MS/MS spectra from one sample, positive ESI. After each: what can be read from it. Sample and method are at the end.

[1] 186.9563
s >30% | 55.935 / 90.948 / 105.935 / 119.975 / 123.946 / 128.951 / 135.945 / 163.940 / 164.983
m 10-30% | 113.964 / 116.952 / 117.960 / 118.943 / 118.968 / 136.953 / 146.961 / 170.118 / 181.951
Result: Likely inorganic or metal-containing ion. Confidence 0.80. It comes off at 4.5 min.

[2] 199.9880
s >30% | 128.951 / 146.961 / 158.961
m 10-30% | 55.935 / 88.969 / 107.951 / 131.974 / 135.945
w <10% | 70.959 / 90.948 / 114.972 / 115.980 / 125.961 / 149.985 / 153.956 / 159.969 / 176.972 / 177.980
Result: Likely inorganic or metal-containing ion. Confidence 0.80. It comes off at 4.5 min.

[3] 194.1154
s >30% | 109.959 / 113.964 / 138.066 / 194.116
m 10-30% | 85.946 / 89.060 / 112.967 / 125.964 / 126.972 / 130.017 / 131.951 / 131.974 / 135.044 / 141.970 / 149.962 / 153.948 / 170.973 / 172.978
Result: Likely inorganic or metal-containing ion. A better scan would help confirm this. Confidence 0.78. It comes off at 4.5 min.

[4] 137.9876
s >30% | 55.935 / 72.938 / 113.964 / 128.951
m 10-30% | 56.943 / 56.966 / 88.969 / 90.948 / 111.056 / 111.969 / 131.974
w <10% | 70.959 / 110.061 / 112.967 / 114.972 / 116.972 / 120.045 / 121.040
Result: Likely inorganic or metal-containing ion. Confidence 0.80. It comes off at 4.5 min.

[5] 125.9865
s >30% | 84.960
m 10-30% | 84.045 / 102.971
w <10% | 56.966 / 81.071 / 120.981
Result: Probably not a sample metabolite as such: calcium adduct ion, CaC3H4NO2+. Confidence 0.65. It comes off at 4.5 min.

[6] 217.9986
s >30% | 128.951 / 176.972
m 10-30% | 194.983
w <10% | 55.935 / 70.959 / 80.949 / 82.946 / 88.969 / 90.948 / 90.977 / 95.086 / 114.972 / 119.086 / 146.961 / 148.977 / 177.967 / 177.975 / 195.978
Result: Likely inorganic or metal-containing ion. Confidence 0.80. It comes off at 4.5 min.

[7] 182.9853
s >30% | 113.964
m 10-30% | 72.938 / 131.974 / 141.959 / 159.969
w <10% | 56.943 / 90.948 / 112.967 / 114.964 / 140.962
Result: Likely inorganic or metal-containing ion. Confidence 0.80. It comes off at 4.6 min.

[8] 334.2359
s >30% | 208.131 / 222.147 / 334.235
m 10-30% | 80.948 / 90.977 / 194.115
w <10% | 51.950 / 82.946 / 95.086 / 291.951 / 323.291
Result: Ion formula probably C18H33NNaO3+. A better scan would help confirm this. Confidence 0.72. It comes off at 4.6 min.
Fragment ions: 95.086 C7H11+ | 194.115 C9H17NNaO2+ loss of C9H16O | 208.131 C10H19NNaO2+ loss of C8H14O | 222.147 C11H21NNaO2+ loss of C7H12O | 334.235 precursor

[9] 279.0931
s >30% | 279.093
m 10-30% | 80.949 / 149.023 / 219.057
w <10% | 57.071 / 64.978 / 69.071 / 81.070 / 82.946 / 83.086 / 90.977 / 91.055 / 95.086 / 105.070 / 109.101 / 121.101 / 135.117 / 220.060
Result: Ion formula C18H16OP+; adduct and structure open. It comes off at 4.6 min.

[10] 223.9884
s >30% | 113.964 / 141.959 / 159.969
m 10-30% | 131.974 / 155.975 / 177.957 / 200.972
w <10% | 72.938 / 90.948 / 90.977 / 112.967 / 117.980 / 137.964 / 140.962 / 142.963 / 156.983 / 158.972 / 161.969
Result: Likely inorganic or metal-containing ion. Confidence 0.80. It comes off at 4.6 min.

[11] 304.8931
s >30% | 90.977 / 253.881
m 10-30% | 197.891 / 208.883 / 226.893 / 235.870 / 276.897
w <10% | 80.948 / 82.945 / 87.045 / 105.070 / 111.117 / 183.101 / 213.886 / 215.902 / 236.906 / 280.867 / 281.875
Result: Likely inorganic or metal-containing ion. Confidence 0.80. It comes off at 4.6 min.

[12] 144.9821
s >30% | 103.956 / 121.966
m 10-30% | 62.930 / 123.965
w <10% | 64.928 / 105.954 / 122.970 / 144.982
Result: Likely inorganic or metal-containing ion. Confidence 0.80. It comes off at 4.7 min.

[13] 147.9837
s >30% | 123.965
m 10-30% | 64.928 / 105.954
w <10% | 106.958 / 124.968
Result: Likely inorganic or metal-containing ion. Confidence 0.80. It comes off at 4.7 min.

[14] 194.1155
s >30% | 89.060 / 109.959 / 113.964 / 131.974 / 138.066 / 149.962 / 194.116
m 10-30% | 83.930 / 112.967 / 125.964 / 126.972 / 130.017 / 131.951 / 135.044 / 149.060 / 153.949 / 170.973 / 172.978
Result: Likely inorganic or metal-containing ion. A better scan would help confirm this. Confidence 0.78. It comes off at 4.7 min.

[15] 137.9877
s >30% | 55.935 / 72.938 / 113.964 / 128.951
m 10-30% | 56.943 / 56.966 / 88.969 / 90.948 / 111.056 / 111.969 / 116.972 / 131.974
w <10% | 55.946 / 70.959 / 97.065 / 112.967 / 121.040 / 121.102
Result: Likely inorganic or metal-containing ion. Confidence 0.80. It comes off at 4.7 min.

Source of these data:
Instrument: Q Exactive
Study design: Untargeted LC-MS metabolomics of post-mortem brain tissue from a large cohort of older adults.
Material: standard mix
Run type: standard
Dataset: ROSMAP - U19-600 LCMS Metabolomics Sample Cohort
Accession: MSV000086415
